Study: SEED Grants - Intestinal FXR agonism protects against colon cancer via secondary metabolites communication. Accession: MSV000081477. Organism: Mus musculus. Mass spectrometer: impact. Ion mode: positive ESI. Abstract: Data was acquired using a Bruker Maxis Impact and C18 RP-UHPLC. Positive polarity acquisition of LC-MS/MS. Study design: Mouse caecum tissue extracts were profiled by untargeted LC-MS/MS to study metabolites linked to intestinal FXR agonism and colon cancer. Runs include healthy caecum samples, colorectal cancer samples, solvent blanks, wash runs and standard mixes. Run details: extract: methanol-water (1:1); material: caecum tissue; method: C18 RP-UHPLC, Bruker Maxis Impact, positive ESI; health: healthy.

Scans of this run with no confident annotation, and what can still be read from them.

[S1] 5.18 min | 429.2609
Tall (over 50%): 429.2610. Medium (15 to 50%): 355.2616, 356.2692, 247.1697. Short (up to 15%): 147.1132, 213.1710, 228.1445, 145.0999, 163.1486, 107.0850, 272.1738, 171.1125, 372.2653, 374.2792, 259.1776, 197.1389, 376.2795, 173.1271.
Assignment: Tentative composition C24H38NaO5+.

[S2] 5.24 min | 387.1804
Tall (over 50%): 105.0693 [C8H9+]. Medium (15 to 50%): 93.0694 [C7H9+], 171.1189. Short (up to 15%): 185.1338, 147.1177, 133.1012 [C10H13+], 121.0656, 121.1015 [C9H13+], 119.0828, 119.0486 [C8H7O+], 135.1200, 106.0717, 159.1189, 111.0790, 217.1649, 175.1470 [C13H19+], 275.2079, 173.1416.
Assignment: [M+H]+ of C22H26O6; best candidate, uncertain: Cc1ccc(C2OC3COC(c4ccc(C)cc4)OC3C(C(O)CO)O2)cc1.
Possible structures for C22H26O6 [M+H]+ (probability): Cc1ccc(C2OC3COC(c4ccc(C)cc4)OC3C(C(O)CO)O2)cc1 (67%); something else (33%)

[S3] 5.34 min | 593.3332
Tall (over 50%): 180.1014 [C10H14NO2+]. Medium (15 to 50%): 303.1699 [C17H23N2O3+]. Short (up to 15%): 181.1047, 343.1655 [C19H23N2O4+], 304.1732, 344.1716, 468.2492 [C26H34N3O5+], 124.0747 [C7H10NO+], 345.1770, 469.2531, 470.2646, 164.0696.
Assignment: [M+H]+ of C33H44N4O6; best candidate, uncertain: Urobilinogen, CCC1=C(C)C(Cc2[nH]c(Cc3[nH]c(CC4NC(=O)C(C)=C4CC)c(C)c3CCC(=O)O)c(CCC(=O)O)c2C)NC1=O.
Possible structures for C33H44N4O6 [M+H]+ (probability): Urobilinogen, CCC1=C(C)C(Cc2[nH]c(Cc3[nH]c(CC4NC(=O)C(C)=C4CC)c(C)c3CCC(=O)O)c(CCC(=O)O)c2C)NC1=O (65%); CCC1=C(C)C(Cc2[nH]c(Cc3[nH]c(CC4NC(=O)C(CC)=C4C)c(C)c3CCC(=O)O)c(CCC(=O)O)c2C)NC1=O (6%); something else (29%)

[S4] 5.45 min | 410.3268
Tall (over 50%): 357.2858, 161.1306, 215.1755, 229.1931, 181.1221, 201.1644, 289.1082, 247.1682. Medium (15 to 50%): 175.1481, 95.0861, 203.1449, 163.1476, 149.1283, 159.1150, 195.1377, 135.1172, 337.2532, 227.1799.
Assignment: Composition C24H44NO4+; not identified further.

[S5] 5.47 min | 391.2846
Tall (over 50%): 355.2622 [C24H35O2+], 159.1166 [C12H15+], 173.1331. Medium (15 to 50%): 199.1480 [C15H19+], 133.1008 [C10H13+], 145.1004 [C11H13+], 161.1319 [C12H17+], 337.2528 [C24H33O+], 135.1174 [C10H15+], 213.1647, 201.1653, 105.0689 [C8H9+], 215.1770, 177.1270 [C12H17O+], 319.2394, 309.2573 [C23H33+], 185.1317 [C14H17+], 121.1012 [C9H13+].
Assignment: Likely formula C24H38O4 ([M+H]+, ion C24H39O4+).
Possible structures (probability): CC(CCC(=O)O)C1CCC2C3CC(=O)C4CC(O)CCC4(C)C3CCC12C as [M+H]+ (16%); 3beta,7beta-Dihydroxychol-5-en-24-oic Acid, CC(CCC(=O)O)C1CCC2C3C(O)C=C4CC(O)CCC4(C)C3CCC12C as [M+H]+ (6%); Muricholic acid, CC(CCC(=O)O)C1CCC2C3C(O)C(O)C4CC(O)CCC4(C)C3CCC12C as [M+H-H2O]+ (4%); 12alpha-hydroxy-3-oxo-5beta-cholan-24-oate, CC(CCC(=O)O)C1CCC2C3CCC4CC(=O)CCC4(C)C3CC(O)C12C as [M+H]+ (4%); something else (70%)

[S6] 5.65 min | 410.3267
Tall (over 50%): 309.2565 [C23H33+], 355.2624. Medium (15 to 50%): 145.1002 [C11H13+], 310.2610, 337.2526, 356.2668, 357.2768 [C24H37O2+], 215.1791 [C16H23+], 201.1632 [C15H21+], 199.1500, 213.1624 [C16H21+], 338.2561, 159.1167 [C12H15+], 147.1143. Short (up to 15%): 373.2741, 161.1319 [C12H17+], 149.1317 [C11H17+], 227.1786.
Assignment: [M+NH4]+ of C24H40O4; a weak lead is Deoxycholic acid, CC(CCC(=O)O)C1CCC2C3CCC4CC(O)CCC4(C)C3CC(O)C12C or something close to it. Class: Steroids and steroid derivatives.
Possible structures for C24H40O4 [M+NH4]+ (probability): Deoxycholic acid, CC(CCC(=O)O)C1CCC2C3CCC4CC(O)CCC4(C)C3CC(O)C12C (6%); CC(CCC(=O)O)C1CCC2C3CCC4CC(O)CCC4(C)C3C(O)CC12C (5%); 11beta,12beta-Dihydroxy-5beta-cholan-24-oic Acid, CC(CCC(=O)O)C1CCC2C3CCC4CCCCC4(C)C3C(O)C(O)C12C (4%); 3-keto Petromyzonol, CC(CCCO)C1CCC2C3C(O)CC4CC(=O)CCC4(C)C3CC(O)C12C (4%); CC(CCC(=O)O)C1CC(O)C2C3CCC4CC(O)CCC4(C)C3CCC12C (3%); something else (78%)

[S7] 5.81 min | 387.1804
Tall (over 50%): 119.0479 [C8H7O+]. Medium (15 to 50%): 120.0535. Short (up to 15%): 149.0947 [C10H13O+], 91.0523, 213.1590, 169.1038, 228.1468, 93.0687 [C7H9+], 167.0274, 119.0847 [C9H11+], 171.1229, 255.1804, 135.0794 [C9H11O+], 148.1187, 149.9897, 174.0012, 353.2592, 339.1189.
Assignment: Tentative composition C22H27O6+.
Possible structures for C22H26O6 [M+H]+ (probability): O=C(Cc1ccccc1)c1ccc2c(c1)OCCOCCOCCOCCO2 (15%); something else (85%)

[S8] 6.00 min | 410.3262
Tall (over 50%): 357.2780 [C24H37O2+]. Medium (15 to 50%): 358.2820, 355.2624, 215.1781 [C16H23+]. Short (up to 15%): 337.2512, 135.1161 [C10H15+], 161.1314 [C12H17+], 247.1680, 147.1168 [C11H15+], 261.1840, 275.1996, 195.1370 [C12H19O2+], 149.1326 [C11H17+], 221.1525 [C14H21O2+], 107.0848 [C8H11+], 175.1463, 201.1642 [C15H21+], 133.1005 [C10H13+].
Assignment: [M+NH4]+ of C24H40O4; probably ChenoDeoxyCholic acid, CC(CCC(=O)O)C1CCC2C3C(O)CC4CC(O)CCC4(C)C3CCC12C or a near isomer. Class: Steroids and steroid derivatives.
Possible structures for C24H40O4 [M+NH4]+ (probability): Deoxycholic acid, CC(CCC(=O)O)C1CCC2C3CCC4CC(O)CCC4(C)C3CC(O)C12C (30%); ChenoDeoxyCholic acid, CC(CCC(=O)O)C1CCC2C3C(O)CC4CC(O)CCC4(C)C3CCC12C (9%); Hyodeoxycholic acid, CC(CCC(=O)O)C1CCC2C3CC(O)C4CC(O)CCC4(C)C3CCC12C (9%); CC(CCC(=O)O)C1CCC2C3CCC4CC(O)CCC4(C)C3C(O)CC12C (5%); something else (47%)

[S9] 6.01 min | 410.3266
Tall (over 50%): 357.2793 [C24H37O2+]. Medium (15 to 50%): 355.2631, 337.2527, 358.2835, 135.1161 [C10H15+], 261.1856, 147.1157 [C11H15+]. Short (up to 15%): 247.1682, 133.1006 [C10H13+], 195.1398, 356.2709 [C24H36O2+•], 221.1517, 187.1481 [C14H19+], 213.1648, 161.1325 [C12H17+], 175.1479 [C13H19+], 275.2041, 321.2588.
Assignment: [M+NH4]+ of C24H40O4; probably Deoxycholic acid, CC(CCC(=O)O)C1CCC2C3CCC4CC(O)CCC4(C)C3CC(O)C12C or a near isomer.
Possible structures for C24H40O4 [M+NH4]+ (probability): Deoxycholic acid, CC(CCC(=O)O)C1CCC2C3CCC4CC(O)CCC4(C)C3CC(O)C12C (15%); Hyodeoxycholic acid, CC(CCC(=O)O)C1CCC2C3CC(O)C4CC(O)CCC4(C)C3CCC12C (11%); ChenoDeoxyCholic acid, CC(CCC(=O)O)C1CCC2C3C(O)CC4CC(O)CCC4(C)C3CCC12C (7%); CC1CCC2(C)C(C1)CC(O)C1C3CCC(C(C)CCC(=O)O)C3C(O)CC12 (6%); CC(CCC(=O)O)C1CCC2C3CCC4CC(O)CCC4(C)C3C(O)CC12C (4%); something else (57%)

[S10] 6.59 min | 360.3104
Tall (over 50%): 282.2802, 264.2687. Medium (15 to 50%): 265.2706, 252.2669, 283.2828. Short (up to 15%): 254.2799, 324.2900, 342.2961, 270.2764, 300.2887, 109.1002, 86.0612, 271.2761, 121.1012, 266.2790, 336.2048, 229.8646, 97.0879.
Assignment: Tentative composition C20H42NO4+. This scan alone may not settle the call.

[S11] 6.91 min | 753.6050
Tall (over 50%): 359.2945 [C24H39O2+]. Medium (15 to 50%): 360.2961, 341.2844 [C24H37O+]. Short (up to 15%): 149.1329 [C11H17+], 249.1853, 195.1375 [C12H19O2+], 323.2706, 209.1516, 191.1779, 163.1475 [C12H19+], 277.2137, 245.2309, 135.1151, 177.1670, 173.1320 [C13H17+], 223.1713, 231.2119, 95.0842.
Assignment: Tentative composition C48H81O6+. This scan alone may not settle the call.

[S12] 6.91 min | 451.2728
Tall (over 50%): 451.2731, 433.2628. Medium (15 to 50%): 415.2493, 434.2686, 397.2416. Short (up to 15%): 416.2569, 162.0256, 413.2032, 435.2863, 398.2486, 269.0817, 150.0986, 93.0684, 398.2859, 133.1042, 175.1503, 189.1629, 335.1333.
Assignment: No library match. Formula: undetermined. Losses from the precursor: H2O to 433.2628, 3 H2O to 397.2416.

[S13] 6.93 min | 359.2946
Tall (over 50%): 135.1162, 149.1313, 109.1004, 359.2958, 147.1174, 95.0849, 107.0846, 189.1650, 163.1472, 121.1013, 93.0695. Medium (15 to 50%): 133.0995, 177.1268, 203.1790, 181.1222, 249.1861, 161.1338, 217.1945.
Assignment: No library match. Formula: undetermined. Low-mass fragments fit 163.1472 C12H19+, 135.1162 C10H15+, 121.1013 C9H13+, 109.1004 C8H13+, 95.0849 C7H11+, 93.0695 C7H9+.

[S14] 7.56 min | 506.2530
Tall (over 50%): 105.0700 [C8H9+]. Medium (15 to 50%): 249.1113 [C14H17O4+], 119.0477. Short (up to 15%): 129.0540 [C6H9O3+], 121.0631, 106.0702, 250.1188, 143.0876, 111.0438 [C6H7O2+], 369.1657, 93.0708, 163.0764, 103.0542, 228.8962, 105.0970, 193.0813, 205.0439, 91.0555.
Assignment: [M+NH4]+ of C30H32O6; a weak lead is Cc1ccc(C2OCC(C3OC(c4ccc(C)cc4)OC4COC(c5ccc(C)cc5)OC43)O2)cc1 or something close to it.
Possible structures for C30H32O6 [M+NH4]+ (probability): Cc1ccc(C2OCC(C3OC(c4ccc(C)cc4)OC4COC(c5ccc(C)cc5)OC43)O2)cc1 (19%); something else (81%)

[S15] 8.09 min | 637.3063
Tall (over 50%): 581.2427 [C29H43O8P2+]. Medium (15 to 50%): 393.0865 [C15H23O8P2+], 525.1805 [C25H35O8P2+], 337.0241, 637.3035 [precursor], 582.2481. Short (up to 15%): 469.1191, 526.1831, 583.2474, 147.1156 [C11H15+], 394.0900, 239.0478, 295.1093, 527.1942, 338.0262, 411.1031, 413.0503, 470.1226.
Assignment: Tentative composition C33H51O8P2+.
Possible structures for C33H50O8P2 [M+H]+ (probability): CC(C)(C)c1ccc(OP2(=O)OCC3(CO2)COP(=O)(Oc2ccc(C(C)(C)C)cc2C(C)(C)C)OC3)c(C(C)(C)C)c1 (47%); something else (53%)

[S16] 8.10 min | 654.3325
Tall (over 50%): 581.2433 [C29H43O8P2+], 637.3052 [C33H51O8P2+]. Medium (15 to 50%): 525.1830, 582.2482, 393.0873 [C18H21NO5P2+•], 638.3076. Short (up to 15%): 337.0236 [C11H15O8P2+], 526.1865, 469.1178 [C21H27O8P2+], 583.2408, 147.1171 [C11H15+], 639.3169, 582.3111 [C30H50NO6P2+], 394.0935, 581.3189, 581.3536, 525.1246, 571.4482.
Assignment: Tentative composition C33H54NO8P2+. This spectrum alone may not be enough to confirm it.

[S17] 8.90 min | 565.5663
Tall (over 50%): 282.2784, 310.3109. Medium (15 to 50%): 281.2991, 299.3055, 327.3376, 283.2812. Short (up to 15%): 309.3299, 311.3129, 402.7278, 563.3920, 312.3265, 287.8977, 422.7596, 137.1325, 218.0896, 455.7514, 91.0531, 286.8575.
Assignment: Composition C36H73N2O2+; not identified further. This scan alone may not settle the call.

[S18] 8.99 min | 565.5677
Tall (over 50%): 310.3107 [C20H40NO+], 282.2794 [C18H36NO+]. Medium (15 to 50%): 311.3118, 281.2984, 283.2810, 327.3352 [C20H43N2O+]. Short (up to 15%): 299.3025, 309.3252 [C20H41N2+], 563.3680, 540.8624, 209.0918, 265.0699, 213.0144, 439.8817, 406.7339.
Assignment: [M+H]+ of C36H72N2O2; probably N-[2-(hexadecanoylamino)ethyl]octadecanamide, CCCCCCCCCCCCCCCCCC(=O)NCCNC(=O)CCCCCCCCCCCCCCC or a near isomer. This scan alone may not settle the call.
Possible structures for C36H72N2O2 [M+H]+ (probability): N-[2-(hexadecanoylamino)ethyl]octadecanamide, CCCCCCCCCCCCCCCCCC(=O)NCCNC(=O)CCCCCCCCCCCCCCC (73%); something else (27%)

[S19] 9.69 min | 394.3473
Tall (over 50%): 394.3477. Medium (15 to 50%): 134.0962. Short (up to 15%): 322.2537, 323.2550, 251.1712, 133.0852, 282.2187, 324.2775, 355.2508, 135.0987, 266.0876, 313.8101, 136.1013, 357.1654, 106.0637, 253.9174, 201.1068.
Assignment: Composition C28H44N+; not identified further. This scan alone may not settle the call.

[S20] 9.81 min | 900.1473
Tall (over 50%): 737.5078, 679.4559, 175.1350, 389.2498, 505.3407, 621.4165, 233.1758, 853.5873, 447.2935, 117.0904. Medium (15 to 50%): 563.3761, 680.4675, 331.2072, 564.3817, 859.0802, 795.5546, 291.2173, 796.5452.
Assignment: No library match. Formula: undetermined. Low-mass fragments fit 117.0904 C6H13O2+.

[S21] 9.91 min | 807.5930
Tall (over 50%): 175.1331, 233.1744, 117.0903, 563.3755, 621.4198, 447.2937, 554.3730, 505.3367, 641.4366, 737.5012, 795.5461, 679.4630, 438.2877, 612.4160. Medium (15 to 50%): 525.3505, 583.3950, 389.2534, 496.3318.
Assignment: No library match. Formula: undetermined.

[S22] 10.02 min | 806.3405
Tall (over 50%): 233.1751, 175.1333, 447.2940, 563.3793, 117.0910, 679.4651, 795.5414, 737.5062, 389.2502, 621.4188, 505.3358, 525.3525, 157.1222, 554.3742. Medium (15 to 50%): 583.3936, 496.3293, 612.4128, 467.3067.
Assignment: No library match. Formula: undetermined. Low-mass fragments fit 157.1222 C9H17O2+, 117.0910 C6H13O2+.

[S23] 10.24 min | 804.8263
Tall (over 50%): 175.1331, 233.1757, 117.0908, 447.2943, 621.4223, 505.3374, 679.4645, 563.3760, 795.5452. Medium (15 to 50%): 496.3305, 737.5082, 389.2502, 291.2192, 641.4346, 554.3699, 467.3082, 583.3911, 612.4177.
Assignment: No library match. Formula: undetermined. Low-mass fragments fit 117.0908 C6H13O2+.

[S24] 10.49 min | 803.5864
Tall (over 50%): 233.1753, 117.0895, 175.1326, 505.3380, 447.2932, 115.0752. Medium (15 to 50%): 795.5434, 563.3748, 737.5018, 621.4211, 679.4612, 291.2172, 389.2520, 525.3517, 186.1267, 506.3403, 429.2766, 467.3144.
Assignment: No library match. Formula: undetermined. Low-mass fragments fit 115.0752 C6H11O2+.

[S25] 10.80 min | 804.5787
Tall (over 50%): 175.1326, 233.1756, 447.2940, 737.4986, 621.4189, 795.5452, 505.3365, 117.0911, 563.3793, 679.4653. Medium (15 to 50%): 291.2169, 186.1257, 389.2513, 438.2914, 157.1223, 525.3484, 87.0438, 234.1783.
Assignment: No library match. Formula: undetermined. Low-mass fragments fit 157.1223 C9H17O2+, 117.0911 C6H13O2+, 87.0438 C4H7O2+.
